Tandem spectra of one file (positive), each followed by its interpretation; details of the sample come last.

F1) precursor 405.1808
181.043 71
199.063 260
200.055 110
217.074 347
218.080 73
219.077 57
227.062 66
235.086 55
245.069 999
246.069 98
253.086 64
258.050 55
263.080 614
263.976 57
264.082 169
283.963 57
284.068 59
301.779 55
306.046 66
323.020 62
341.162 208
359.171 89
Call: Best ion formula, uncertain: C24H25N2O4+. This scan alone may not settle the call. RT 1.5 min.

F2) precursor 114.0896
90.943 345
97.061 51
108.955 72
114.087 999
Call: Likely inorganic or metal-containing ion. This scan alone may not settle the call. RT 1.5 min.

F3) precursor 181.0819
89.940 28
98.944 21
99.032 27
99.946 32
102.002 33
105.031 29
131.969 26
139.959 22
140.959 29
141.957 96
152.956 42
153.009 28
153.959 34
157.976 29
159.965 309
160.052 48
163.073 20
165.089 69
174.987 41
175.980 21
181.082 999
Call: Likely inorganic or metal-containing ion. This scan alone may not settle the call. RT 1.7 min.

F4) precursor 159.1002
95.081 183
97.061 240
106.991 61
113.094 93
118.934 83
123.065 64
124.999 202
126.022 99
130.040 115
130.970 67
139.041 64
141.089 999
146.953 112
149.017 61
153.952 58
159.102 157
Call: Likely formula C8H14O3 ([M+H]+, ion C8H15O3+). This scan alone may not settle the call. RT 1.8 min.

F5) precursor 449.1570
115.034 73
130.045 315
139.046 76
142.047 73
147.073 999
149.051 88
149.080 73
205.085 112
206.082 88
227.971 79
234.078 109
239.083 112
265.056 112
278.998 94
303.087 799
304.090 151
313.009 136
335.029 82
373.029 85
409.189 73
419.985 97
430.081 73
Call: Best ion formula, uncertain: C21H25N2O9+. This scan alone may not settle the call. RT 2.0 min.

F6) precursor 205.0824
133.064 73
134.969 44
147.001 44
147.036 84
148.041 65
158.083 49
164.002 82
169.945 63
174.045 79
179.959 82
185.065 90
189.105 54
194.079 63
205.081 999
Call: Best ion formula, uncertain: C10H14NaO3+. This scan alone may not settle the call. RT 2.0 min.

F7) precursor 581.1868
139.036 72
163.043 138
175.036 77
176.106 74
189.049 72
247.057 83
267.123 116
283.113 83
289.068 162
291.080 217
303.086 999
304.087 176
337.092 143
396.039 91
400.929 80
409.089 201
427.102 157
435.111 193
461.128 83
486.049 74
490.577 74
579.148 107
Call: Best ion formula, uncertain: C27H33O14+. RT 2.0 min.

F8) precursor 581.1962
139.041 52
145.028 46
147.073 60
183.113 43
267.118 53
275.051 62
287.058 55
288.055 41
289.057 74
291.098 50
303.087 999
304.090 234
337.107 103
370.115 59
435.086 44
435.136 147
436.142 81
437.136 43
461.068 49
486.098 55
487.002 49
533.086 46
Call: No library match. Candidate ion formulas, none certain: C26H33N2O13+, score 0.10. Mass differences fit C6H10O4 to 435.136. RT 2.1 min.

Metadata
Organism or sample type: Homo sapiens
MS platform: maXis
Sample: material: skin; clinical group: healthy
Study: DrugMetabolism
Accession: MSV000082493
